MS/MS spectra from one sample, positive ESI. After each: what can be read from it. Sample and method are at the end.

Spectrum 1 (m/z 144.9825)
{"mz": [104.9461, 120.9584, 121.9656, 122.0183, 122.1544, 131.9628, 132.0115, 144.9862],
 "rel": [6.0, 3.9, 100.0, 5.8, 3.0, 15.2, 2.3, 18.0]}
Ion formula probably C5H2N2NaS+. A better scan would help confirm this. Some main peaks are unassigned, so the spectrum may be mixed. Eluted at 436 s.

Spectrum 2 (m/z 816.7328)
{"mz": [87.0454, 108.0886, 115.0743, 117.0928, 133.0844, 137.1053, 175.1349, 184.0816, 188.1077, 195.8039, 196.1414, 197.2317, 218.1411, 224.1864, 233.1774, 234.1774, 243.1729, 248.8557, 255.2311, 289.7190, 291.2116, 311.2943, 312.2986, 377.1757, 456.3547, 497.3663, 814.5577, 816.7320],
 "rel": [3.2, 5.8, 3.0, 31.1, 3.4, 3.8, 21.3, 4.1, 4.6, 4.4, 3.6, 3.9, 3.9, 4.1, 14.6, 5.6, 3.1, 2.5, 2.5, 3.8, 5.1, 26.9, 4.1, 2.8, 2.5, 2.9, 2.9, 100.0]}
Not annotated. Eluted at 535 s.

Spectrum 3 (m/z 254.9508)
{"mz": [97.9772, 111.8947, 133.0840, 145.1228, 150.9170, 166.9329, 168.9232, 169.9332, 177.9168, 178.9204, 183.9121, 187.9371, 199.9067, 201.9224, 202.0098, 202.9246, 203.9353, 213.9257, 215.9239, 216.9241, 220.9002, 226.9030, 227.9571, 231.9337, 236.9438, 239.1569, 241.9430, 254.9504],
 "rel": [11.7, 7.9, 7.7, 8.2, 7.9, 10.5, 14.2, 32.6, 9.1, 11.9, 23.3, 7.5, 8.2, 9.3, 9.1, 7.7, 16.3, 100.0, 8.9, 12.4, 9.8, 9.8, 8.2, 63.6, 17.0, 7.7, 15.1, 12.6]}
Ion formula probably C7H6Cl3N2O2+. A better scan would help confirm this. Some main peaks are unassigned, so the spectrum may be mixed. Eluted at 626 s.

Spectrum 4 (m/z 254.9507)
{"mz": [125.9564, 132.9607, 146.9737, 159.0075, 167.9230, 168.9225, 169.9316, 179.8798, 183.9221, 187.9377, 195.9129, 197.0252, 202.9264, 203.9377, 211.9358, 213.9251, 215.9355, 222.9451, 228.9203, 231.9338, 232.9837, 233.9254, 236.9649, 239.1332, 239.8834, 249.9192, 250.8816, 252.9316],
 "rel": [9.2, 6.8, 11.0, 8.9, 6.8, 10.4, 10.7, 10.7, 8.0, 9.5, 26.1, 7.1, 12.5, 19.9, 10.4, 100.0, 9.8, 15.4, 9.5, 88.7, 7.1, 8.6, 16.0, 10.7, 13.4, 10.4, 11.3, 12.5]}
Ion formula probably C7H6Cl3N2O2+. A better scan would help confirm this. Some main peaks are unassigned, so the spectrum may be mixed. Eluted at 658 s.

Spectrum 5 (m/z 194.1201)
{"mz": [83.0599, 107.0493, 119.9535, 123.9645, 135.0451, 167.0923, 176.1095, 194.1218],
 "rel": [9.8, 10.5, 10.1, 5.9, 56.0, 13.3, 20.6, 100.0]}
Precursor loses H2O to 176.1095. Eluted at 734 s.

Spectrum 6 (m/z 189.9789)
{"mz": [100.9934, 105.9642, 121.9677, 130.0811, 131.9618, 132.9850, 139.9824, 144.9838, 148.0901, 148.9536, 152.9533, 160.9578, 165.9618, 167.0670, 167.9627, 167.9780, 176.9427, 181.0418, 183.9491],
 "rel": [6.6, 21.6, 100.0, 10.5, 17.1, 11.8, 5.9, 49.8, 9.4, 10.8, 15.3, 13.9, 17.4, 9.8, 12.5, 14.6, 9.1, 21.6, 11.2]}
Reads as inorganic or metal-containing ion. A better scan would help confirm this. Confidence 0.68. Eluted at 767 s.

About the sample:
MS platform: maXis
Study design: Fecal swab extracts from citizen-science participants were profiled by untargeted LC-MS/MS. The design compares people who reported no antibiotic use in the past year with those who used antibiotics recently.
This injection: run type: blank; method: RP C18 LC-MS/MS positive, maXis qTOF
Project: AMG 500 antibiotics 09222016
